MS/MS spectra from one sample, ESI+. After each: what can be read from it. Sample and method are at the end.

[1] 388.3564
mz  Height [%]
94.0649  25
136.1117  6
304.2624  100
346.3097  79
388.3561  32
[M+H]+ of C26H45NO; a weak lead is N-[2,6-di(propan-2-yl)phenyl]tetradecanamide, CCCCCCCCCCCCCC(=O)Nc1c(C(C)C)cccc1C(C)C or something close to it. Estimated probability 0.51. RT 430 s.
Fragment ions: m/z 388.3561 C26H46NO+ (precursor) | m/z 346.3097 C23H40NO+ | m/z 304.2624 C20H34NO+ | m/z 136.1117 C9H14N+ | m/z 94.0649 C6H8N+
Structure candidates for C26H45NO [M+H]+, most likely first: N-[2,6-di(propan-2-yl)phenyl]tetradecanamide, CCCCCCCCCCCCCC(=O)Nc1c(C(C)C)cccc1C(C)C, p=0.51 | none of these, p=0.49

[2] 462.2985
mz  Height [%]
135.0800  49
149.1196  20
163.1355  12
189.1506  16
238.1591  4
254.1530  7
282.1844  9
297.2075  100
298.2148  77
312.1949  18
Ranked ion formulas (unconfirmed): C30H40NO3+, score 0.86. If right, neutral C30H39NO3, [M+H]+. Assuming C30H40NO3+: assigned ions: 312.1949 C20H26NO2+, 298.2148 C20H28NO+, 282.1844 C19H24NO+, 254.1530 C17H20NO+, 238.1591 C17H20N+, 135.0800 C9H11O+. RT 432 s.

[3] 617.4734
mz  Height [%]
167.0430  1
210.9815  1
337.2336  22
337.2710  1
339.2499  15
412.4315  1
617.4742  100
Tentative composition C36H66NaO6+. Estimated probability 0.83. RT 433 s.
Fragment ions: m/z 617.4742 C36H66NaO6+ (precursor) | m/z 339.2499 C18H36NaO4+ | m/z 337.2710 C19H38NaO3+ | m/z 337.2336 C18H34NaO4+

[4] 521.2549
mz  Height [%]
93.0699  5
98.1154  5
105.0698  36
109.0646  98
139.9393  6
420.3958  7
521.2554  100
Ranked ion formulas (unconfirmed): C28H41O7S+, score 0.63. If right, neutral C28H40O7S, [M+H]+. Assuming C28H41O7S+: fragment formulas: 109.0646 C7H9O+, 105.0698 C8H9+, 93.0699 C7H9+. RT 434 s.

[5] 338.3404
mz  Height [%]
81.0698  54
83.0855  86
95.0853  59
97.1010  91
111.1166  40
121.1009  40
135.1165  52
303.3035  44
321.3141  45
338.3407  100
Likely formula C22H43NO ([M+H]+, ion C22H44NO+). Estimated probability 0.98. RT 438 s.
Fragment ions: m/z 338.3407 C22H44NO+ (precursor) | m/z 321.3141 C22H41O+ | m/z 303.3035 C22H39+ | m/z 135.1165 C10H15+ | m/z 121.1009 C9H13+ | m/z 111.1166 C8H15+ | m/z 97.1010 C7H13+ | m/z 95.0853 C7H11+ | m/z 83.0855 C6H11+ | m/z 81.0698 C6H9+

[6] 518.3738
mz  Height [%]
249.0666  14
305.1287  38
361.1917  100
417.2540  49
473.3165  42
Losses from the precursor: C2H7N to 473.3165. Ranked ion formulas (unconfirmed): C31H53NO3P+, score 0.26. RT 439 s.

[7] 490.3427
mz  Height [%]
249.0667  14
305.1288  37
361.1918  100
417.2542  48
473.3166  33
Tentative composition C29H49NO3P+. Estimated probability 0.78. RT 439 s.
Fragment ions: m/z 473.3166 C29H46O3P+ | m/z 417.2542 C25H38O3P+ | m/z 361.1918 C21H30O3P+ | m/z 305.1288 C17H22O3P+ | m/z 249.0667 C13H14O3P+
Structure candidates for C29H45O3P [M+NH4]+, most likely first: bis(2,4-ditert-butylphenyl) methyl phosphite, COP(Oc1ccc(C(C)(C)C)cc1C(C)(C)C)Oc1ccc(C(C)(C)C)cc1C(C)(C)C, p=0.30 | CC(C)(C)c1ccc(OP(C)(=O)Oc2ccc(C(C)(C)C)cc2C(C)(C)C)c(C(C)(C)C)c1, p=0.11 | none of these, p=0.59

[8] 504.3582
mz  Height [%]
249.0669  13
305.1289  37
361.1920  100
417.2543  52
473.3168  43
Losses from the precursor: CH5N to 473.3168. Ranked ion formulas (unconfirmed): C30H51NO3P+, score 0.25. RT 439 s.

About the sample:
Sample origin: Homo sapiens
MS platform: Q Exactive
Clinical group: no disease reported
Material: tooth powder
Method: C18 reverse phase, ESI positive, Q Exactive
Extract: methanol-water (1:1)
Study: phase2 1000 teeth
Tags: Teeth, Stains
